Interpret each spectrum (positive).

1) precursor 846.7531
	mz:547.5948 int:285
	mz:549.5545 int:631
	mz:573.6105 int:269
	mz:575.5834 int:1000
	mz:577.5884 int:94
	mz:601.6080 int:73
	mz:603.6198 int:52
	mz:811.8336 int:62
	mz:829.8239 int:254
The ion is C53H100NO6+. This scan alone may not settle the call. Elutes at 27.4 min.

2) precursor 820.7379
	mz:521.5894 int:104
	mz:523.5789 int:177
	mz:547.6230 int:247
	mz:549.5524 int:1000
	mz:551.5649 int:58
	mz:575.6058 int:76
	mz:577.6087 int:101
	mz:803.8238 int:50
Tentative composition C51H98NO6+. Elutes at 27.5 min.

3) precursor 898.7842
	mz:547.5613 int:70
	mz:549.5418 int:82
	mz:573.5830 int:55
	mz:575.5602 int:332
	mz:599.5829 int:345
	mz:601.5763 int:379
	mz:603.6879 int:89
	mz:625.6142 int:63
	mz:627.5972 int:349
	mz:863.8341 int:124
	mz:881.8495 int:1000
Tentative composition C57H104NO6+. This scan alone may not settle the call. Elutes at 27.5 min.

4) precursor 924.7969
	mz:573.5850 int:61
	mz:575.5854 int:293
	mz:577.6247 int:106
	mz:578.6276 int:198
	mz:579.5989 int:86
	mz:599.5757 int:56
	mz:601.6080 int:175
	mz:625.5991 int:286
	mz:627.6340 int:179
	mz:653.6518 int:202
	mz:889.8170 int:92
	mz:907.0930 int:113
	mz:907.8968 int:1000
Tentative composition C59H106NO6+. This scan alone may not settle the call. Elutes at 27.5 min.

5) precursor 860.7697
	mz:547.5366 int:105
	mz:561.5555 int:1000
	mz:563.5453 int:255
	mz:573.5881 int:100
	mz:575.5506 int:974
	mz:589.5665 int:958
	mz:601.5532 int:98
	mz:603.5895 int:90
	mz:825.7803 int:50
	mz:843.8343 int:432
Tentative composition C54H102NO6+. This scan alone may not settle the call. Elutes at 27.5 min.

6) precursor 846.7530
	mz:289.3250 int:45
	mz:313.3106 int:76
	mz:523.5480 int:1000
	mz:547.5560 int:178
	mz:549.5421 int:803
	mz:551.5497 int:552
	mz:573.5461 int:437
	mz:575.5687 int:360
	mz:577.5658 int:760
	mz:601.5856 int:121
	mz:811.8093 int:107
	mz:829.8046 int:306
Tentative composition C53H100NO6+. Elutes at 27.6 min.

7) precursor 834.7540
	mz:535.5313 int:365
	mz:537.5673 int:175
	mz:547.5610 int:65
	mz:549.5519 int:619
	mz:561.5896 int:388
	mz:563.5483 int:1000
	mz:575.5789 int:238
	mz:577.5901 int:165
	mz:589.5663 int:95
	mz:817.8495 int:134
Tentative composition C52H100NO6+. Elutes at 27.6 min.

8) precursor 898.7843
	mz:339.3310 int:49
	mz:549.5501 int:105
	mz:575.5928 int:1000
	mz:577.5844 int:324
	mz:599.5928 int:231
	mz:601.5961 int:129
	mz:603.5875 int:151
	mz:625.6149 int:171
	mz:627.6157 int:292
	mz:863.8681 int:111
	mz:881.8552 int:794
Tentative composition C57H104NO6+. Elutes at 27.6 min.

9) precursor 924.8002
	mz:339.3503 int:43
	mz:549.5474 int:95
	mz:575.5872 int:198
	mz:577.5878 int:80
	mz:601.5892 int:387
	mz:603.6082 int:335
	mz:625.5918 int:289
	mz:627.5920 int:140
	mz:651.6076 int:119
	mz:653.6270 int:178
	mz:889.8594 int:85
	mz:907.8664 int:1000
Tentative composition C59H106NO6+. Elutes at 27.6 min.

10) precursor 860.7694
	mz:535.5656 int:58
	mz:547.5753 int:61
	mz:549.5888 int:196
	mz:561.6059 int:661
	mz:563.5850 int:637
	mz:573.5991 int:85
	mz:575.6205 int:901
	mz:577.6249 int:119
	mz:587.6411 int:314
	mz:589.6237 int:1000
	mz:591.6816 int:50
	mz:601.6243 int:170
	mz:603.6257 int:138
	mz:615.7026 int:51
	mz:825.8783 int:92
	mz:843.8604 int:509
Tentative composition C54H102NO6+. Elutes at 27.6 min.

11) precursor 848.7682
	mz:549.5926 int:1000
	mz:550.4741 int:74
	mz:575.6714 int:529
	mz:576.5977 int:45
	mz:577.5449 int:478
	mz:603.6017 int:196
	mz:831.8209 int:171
Tentative composition C53H102NO6+. This scan alone may not settle the call. Elutes at 27.7 min.

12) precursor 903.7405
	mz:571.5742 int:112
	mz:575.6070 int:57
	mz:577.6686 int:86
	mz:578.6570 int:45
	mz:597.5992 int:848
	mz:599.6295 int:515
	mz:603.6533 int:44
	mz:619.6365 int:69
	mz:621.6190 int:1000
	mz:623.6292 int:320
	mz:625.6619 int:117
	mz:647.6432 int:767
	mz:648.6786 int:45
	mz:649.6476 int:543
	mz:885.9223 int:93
The ion is C57H100NaO6+. This scan alone may not settle the call. Elutes at 27.7 min.

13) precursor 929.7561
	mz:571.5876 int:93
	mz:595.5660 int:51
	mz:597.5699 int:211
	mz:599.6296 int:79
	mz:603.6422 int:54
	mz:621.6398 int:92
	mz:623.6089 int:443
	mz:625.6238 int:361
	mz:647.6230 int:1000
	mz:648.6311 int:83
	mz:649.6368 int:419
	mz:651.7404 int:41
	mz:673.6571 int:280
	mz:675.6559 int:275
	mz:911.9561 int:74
Tentative composition C59H102NaO6+. This scan alone may not settle the call. Elutes at 27.7 min.

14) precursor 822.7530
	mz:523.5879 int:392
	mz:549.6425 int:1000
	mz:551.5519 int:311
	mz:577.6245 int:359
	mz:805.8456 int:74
Tentative composition C51H100NO6+. This scan alone may not settle the call. Elutes at 27.7 min.

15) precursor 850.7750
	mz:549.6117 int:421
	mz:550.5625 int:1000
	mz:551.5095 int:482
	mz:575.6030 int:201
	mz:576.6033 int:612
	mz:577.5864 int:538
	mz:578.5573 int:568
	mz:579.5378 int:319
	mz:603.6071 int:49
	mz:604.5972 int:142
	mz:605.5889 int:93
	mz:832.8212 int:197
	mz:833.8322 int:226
Tentative composition C53H102NO6+. The selected precursor is its M+2 isotope peak. Elutes at 27.7 min.

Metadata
Species: Homo sapiens
Mass spectrometer: LTQ Orbitrap Velos
Study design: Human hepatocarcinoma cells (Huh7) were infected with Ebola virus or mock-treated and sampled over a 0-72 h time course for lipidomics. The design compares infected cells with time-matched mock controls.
This injection: material: hepatocarcinoma cell line cells; treatment: Ebola virus infection; method: lipidomics LC-MS/MS positive mode, LTQ Orbitrap Velos; extract: chloroform/methanol lipid phase (MPLEx); time: 0 h
Study: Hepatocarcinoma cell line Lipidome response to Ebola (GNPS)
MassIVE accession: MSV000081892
